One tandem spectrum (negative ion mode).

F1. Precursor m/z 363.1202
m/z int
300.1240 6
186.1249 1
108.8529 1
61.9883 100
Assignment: Best ion formula, uncertain: C17H19N2O7-. Retention time: 7.4 min. Collision energy 30.

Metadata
Acquired on: Thermo Scientific Q Exactive Plus
